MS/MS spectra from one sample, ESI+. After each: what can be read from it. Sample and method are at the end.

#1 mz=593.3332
{"peak_mz": [343.166, 344.171, 468.241, 570.241, 552.230, 184.072, 469.253, 554.247, 593.333, 553.265, 553.219, 159.096, 591.314, 343.873, 445.730, 159.049, 83.088, 252.148, 328.210, 345.174, 462.272, 187.143], "relInt": [100, 76, 42, 32, 30, 29, 29, 29, 20, 20, 16, 16, 16, 15, 15, 14, 14, 14, 14, 13, 13, 13], "ion": ["C19H23N2O4+", "C19H24N2O4+•", "C30H32N2O3+•", "", "", "C7H10N3O3+", "", "", "C33H45N4O6+ (precursor)", "", "", "", "", "", "", "", "", "C13H20N2O3+•", "C15H28N4O4+•", "", "C25H38N2O6+•", ""]}
Result: Ion C33H45N4O6+, likely [M+H]+ of C33H44N4O6; structure open. Likely class: Tetrapyrroles and derivatives. This scan alone may not settle the call. tR 4.6 min.
Structure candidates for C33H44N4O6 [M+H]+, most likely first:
- CCC1=C(C)C(=O)NC1CC1=NC(=Cc2[nH]c(CC3NC(=O)C(CC)C3C)c(C)c2CCC(=O)O)C(CCC(=O)O)=C1C (in silico): 10%
- CCC=C(C)C(Cc1[nH]c(C=C2N=C(CC3NC(=O)C(C)=C3CC)C(C)=C2CCC(=O)O)c(CCC(=O)O)c1C)NC=O: 3%
- other: 87%

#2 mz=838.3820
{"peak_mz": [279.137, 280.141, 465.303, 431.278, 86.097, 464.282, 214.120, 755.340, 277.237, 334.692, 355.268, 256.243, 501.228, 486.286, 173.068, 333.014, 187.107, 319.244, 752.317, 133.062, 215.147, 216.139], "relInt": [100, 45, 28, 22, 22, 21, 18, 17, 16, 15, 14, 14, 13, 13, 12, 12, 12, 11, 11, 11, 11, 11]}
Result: By mass alone: 86.097 C5H12N+. Commonly read as 86.097 (leucine or isoleucine immonium), though other structures fit. Formula: undetermined. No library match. tR 4.9 min.

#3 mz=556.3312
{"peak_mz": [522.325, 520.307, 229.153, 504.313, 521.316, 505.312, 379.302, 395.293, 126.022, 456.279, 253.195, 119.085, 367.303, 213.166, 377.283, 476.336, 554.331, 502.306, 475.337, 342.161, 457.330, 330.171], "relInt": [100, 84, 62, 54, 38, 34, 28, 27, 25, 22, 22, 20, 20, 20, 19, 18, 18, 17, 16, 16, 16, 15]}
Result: Ion formula probably C29H50NO7S+. tR 5.0 min.

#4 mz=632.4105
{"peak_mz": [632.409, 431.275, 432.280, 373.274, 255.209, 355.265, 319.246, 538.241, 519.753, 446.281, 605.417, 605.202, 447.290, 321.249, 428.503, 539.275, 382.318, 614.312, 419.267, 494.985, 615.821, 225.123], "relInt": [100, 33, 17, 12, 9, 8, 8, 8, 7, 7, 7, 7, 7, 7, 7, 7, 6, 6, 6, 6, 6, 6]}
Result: Formula: undetermined. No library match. tR 5.3 min.

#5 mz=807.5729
{"peak_mz": [415.283, 416.288, 355.262, 373.270, 356.206, 415.240, 149.101, 404.215, 591.361, 436.952, 414.280, 86.093, 713.014, 550.183, 264.198, 401.233, 468.251, 273.174, 357.275, 562.755, 648.208, 131.083], "relInt": [100, 29, 15, 10, 9, 9, 9, 9, 9, 8, 8, 8, 8, 8, 8, 8, 8, 8, 8, 8, 8, 7], "ion": ["", "", "", "C22H38NaO3+", "", "", "", "", "", "", "", "", "", "", "", "C24H33O5+", "", "", "C22H38NaO2+", "", "", ""]}
Result: Ion formula probably C48H80NaO8+. tR 5.8 min.

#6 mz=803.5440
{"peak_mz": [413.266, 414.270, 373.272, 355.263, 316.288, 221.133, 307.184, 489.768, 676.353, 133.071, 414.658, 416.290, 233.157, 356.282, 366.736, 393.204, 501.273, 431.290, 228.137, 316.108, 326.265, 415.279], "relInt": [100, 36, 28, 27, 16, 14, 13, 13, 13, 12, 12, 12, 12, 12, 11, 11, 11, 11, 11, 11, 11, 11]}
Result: Ion formula probably C48H76NaO8+. tR 6.0 min.

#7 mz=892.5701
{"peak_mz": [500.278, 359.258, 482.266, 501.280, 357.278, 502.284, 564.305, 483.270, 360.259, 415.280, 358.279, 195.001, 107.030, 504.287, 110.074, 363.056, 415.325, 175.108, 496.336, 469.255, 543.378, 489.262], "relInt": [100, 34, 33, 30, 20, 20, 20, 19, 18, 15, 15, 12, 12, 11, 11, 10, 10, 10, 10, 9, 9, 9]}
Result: Formula: undetermined. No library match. tR 6.3 min.

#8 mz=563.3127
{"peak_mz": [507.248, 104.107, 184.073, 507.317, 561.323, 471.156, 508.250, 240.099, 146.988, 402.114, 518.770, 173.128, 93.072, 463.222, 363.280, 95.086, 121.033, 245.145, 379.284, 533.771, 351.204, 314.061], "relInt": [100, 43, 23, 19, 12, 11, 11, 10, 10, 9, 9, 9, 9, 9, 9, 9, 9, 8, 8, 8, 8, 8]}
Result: Losses from the precursor: C4H8 to 507.248. By mass alone: 104.107 C5H14NO+, 95.086 C7H11+. Commonly read as 104.107 (choline), though other structures fit. Formula: undetermined. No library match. tR 6.7 min.

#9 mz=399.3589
{"peak_mz": [296.295, 297.297, 104.105, 298.303, 85.026, 379.315, 153.983, 98.066, 240.074, 85.100, 121.101, 146.073, 380.313, 129.077, 157.102, 296.250, 340.253, 243.173, 97.098, 109.104, 144.106, 151.150], "relInt": [100, 15, 13, 11, 11, 9, 8, 8, 7, 7, 6, 6, 6, 6, 6, 6, 6, 5, 5, 5, 5, 5], "ion": ["C19H38NO+", "", "", "", "", "", "", "", "", "", "C9H13+", "", "", "", "C12H13+", "", "", "", "", "", "", ""]}
Result: Ion C23H47N2O3+, likely [M+H]+ of C23H46N2O3; structure open. Likely class: Carboxylic acids and derivatives. tR 6.8 min.
Structure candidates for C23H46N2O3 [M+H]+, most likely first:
- pendecamaine, CCCCCCCCCCCCCCCC(=O)NCCC[N+](C)(C)CC(=O)[O-]: 46%
- other: 54%

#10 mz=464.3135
{"peak_mz": [292.299, 293.301, 327.290, 310.312, 464.318, 98.986, 155.008, 311.325, 82.069, 107.108, 81.074, 133.921, 390.275, 103.059, 197.000, 124.017, 151.815, 187.908, 142.020, 147.079, 79.052, 84.080], "relInt": [100, 31, 31, 26, 20, 15, 12, 10, 10, 10, 10, 9, 9, 9, 9, 8, 8, 8, 8, 8, 8, 8], "ion": ["C20H38N+", "", "C20H39O3+", "C20H40NO+", "C23H47NO6P+ (precursor)", "", "", "", "", "", "", "", "C20H41NO4P+", "", "", "", "", "", "", "", "", ""]}
Result: Likely the lipid LPE O-18:2 (C23H46NO6P, [M+H]+). tR 7.1 min.

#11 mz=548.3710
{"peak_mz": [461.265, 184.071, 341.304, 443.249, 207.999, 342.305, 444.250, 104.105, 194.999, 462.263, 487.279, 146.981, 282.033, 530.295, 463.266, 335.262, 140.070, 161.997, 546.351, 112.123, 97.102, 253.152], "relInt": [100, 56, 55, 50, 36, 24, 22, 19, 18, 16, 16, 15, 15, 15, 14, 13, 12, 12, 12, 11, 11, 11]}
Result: Composition C28H55NO7P+; not identified further. tR 7.3 min.

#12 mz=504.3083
{"peak_mz": [461.265, 341.306, 462.271, 195.005, 443.252, 342.308, 504.305, 477.228, 95.084, 463.268, 196.006, 381.294, 176.992, 444.254, 145.997, 326.952, 287.334, 293.690, 136.932, 160.986, 363.284, 85.102], "relInt": [100, 46, 27, 22, 21, 20, 15, 8, 8, 7, 6, 6, 6, 6, 5, 5, 4, 4, 4, 4, 4, 4], "ion": ["C21H43NaO7P+", "C21H41O3+", "", "", "C21H41NaO6P+", "", "C23H48NNaO7P+ (precursor)", "", "", "", "", "", "C3H7NaO5P+", "", "C2H6NNaO3P+", "", "", "", "", "", "", ""]}
Result: Tentatively the lipid LPE 18:0 (C23H48NO7P, [M+Na]+). tR 7.4 min.

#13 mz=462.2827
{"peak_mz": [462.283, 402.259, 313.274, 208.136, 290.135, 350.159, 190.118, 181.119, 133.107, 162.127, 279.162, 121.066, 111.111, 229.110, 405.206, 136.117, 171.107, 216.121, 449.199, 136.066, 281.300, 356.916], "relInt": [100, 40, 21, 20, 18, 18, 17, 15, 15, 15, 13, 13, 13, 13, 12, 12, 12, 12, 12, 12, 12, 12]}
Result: Ion formula probably C24H41NNaO6+. tR 7.9 min.

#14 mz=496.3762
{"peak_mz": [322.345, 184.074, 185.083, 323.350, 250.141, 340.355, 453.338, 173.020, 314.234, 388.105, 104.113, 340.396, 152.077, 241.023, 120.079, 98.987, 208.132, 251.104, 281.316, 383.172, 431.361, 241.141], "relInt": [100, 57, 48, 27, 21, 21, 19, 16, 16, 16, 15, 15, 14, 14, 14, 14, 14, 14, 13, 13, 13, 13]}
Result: Ion formula probably C25H55NO6P+. tR 8.4 min.

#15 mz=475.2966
{"peak_mz": [307.109, 251.047, 363.171, 252.052, 364.177, 308.113, 175.016, 253.054, 419.340, 419.239, 307.155, 241.162, 162.076, 193.057, 252.166, 337.278, 376.243, 125.024, 132.125, 166.097, 243.216, 183.083], "relInt": [100, 93, 88, 26, 18, 17, 16, 15, 12, 12, 11, 11, 10, 10, 10, 10, 10, 10, 10, 10, 10, 9], "ion": ["C16H20O4P+", "C12H12O4P+", "C20H28O4P+", "", "", "", "C6H8O4P+", "", "", "", "", "", "", "", "", "", "", "", "", "", "", ""]}
Result: Ion C28H44O4P+, likely [M+H]+ of C28H43O4P; structure open. Likely class: Organic phosphoric acids and derivatives. tR 8.7 min.
Structure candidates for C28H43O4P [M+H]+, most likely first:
- CC(C)(C)CC(C)(C)c1ccc(OP(=O)(O)Oc2ccc(C(C)(C)CC(C)(C)C)cc2)cc1: 32%
- bis(4-tert-butylphenyl) 2-ethylhexyl phosphate, CCCCC(CC)COP(=O)(Oc1ccc(C(C)(C)C)cc1)Oc1ccc(C(C)(C)C)cc1: 19%
- bis(4-octylphenyl) hydrogen phosphate, CCCCCCCCc1ccc(OP(=O)(O)Oc2ccc(CCCCCCCC)cc2)cc1: 8%
- bis(2,4-ditert-butylphenyl) hydrogen phosphate, CC(C)(C)c1ccc(OP(=O)(O)Oc2ccc(C(C)(C)C)cc2C(C)(C)C)c(C(C)(C)C)c1: 6%
- 2-hexyldecyl diphenyl phosphate, CCCCCCCCC(CCCCCC)COP(=O)(Oc1ccccc1)Oc1ccccc1: 5%
- other: 30%

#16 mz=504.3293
{"peak_mz": [504.330, 181.121, 197.080, 444.312, 135.081, 393.209, 276.124, 237.132, 392.206, 164.926, 270.974, 388.247, 502.326, 461.266, 151.081, 315.377, 119.088, 71.943, 120.040, 153.089, 154.094, 125.004], "relInt": [100, 30, 19, 17, 14, 14, 13, 13, 12, 11, 11, 10, 10, 10, 9, 9, 9, 9, 9, 8, 8, 8], "ion": ["C27H47NNaO6+ (precursor)", "C11H17O2+", "C10H13O4+", "C27H42NO4+", "C9H11O+", "", "C15H18NO4+", "C10H21O6+", "C19H31NNaO6+", "", "", "C21H35NNaO4+", "", "", "", "", "", "", "", "C7H14NaO2+", "", ""]}
Result: Ion formula probably C27H47NNaO6+. This scan alone may not settle the call. tR 8.7 min.

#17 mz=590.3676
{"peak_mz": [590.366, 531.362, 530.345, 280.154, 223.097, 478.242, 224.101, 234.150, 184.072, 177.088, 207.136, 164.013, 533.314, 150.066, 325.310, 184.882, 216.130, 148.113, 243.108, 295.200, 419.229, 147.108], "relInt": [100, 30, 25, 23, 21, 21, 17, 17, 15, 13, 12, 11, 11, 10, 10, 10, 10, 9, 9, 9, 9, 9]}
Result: Losses from the precursor: C2H4O2 to 530.345. By mass alone: 148.113 C10H14N+. Formula: undetermined. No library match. tR 8.7 min.

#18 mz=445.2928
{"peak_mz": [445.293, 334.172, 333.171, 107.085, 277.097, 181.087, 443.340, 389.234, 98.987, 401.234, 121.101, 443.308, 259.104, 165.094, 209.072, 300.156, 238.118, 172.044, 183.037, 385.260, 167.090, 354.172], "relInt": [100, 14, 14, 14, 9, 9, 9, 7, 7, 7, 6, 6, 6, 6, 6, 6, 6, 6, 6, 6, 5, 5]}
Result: Ion formula probably C25H42NaO5+. This ion alone may not settle the call. tR 9.1 min.

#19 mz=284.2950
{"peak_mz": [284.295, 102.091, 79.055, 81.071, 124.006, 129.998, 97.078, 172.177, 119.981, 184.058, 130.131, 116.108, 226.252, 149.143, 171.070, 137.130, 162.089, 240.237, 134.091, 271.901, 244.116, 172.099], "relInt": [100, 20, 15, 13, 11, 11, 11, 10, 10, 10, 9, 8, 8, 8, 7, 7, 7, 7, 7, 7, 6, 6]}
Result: Composition C18H38NO+; not identified further. tR 9.3 min.

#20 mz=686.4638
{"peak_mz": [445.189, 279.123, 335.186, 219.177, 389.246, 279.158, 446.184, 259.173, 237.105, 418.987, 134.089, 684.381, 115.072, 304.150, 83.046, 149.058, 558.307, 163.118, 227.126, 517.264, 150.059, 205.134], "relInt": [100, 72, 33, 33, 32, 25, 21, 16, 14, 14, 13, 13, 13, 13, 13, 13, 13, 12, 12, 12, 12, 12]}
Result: Composition C40H64NO8+; not identified further. This scan alone may not settle the call. tR 9.4 min.

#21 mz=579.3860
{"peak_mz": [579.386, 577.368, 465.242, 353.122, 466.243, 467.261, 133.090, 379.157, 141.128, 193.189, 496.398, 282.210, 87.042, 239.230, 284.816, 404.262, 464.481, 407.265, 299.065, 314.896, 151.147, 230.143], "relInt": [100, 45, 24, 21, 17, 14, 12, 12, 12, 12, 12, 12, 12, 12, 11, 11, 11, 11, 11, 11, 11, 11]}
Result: By mass alone: 141.128 C9H17O+. Formula: undetermined. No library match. tR 9.6 min.

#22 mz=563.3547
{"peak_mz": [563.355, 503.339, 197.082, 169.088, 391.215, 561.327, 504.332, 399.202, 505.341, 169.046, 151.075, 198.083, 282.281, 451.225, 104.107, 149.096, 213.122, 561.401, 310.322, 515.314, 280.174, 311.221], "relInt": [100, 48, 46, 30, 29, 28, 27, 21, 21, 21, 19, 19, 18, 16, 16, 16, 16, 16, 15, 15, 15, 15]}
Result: Ion formula probably C30H52NaO8+. This scan alone may not settle the call. Some main peaks are unassigned, so the spectrum may be mixed. tR 9.6 min.

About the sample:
Organism: Mus musculus
Acquired on: maXis
Study design: Metabolomes of organs from germ-free and specific pathogen free female mice were profiled to see how the microbiota shapes the chemistry of many body sites. Tissues were extracted with ethanol-water or methanol-water, with blanks and pooled mixes included.
Health: healthy
Extract: ethanol-water (9:1)
Method: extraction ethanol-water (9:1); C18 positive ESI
Genotype: specific pathogen free
Sex: female
Study: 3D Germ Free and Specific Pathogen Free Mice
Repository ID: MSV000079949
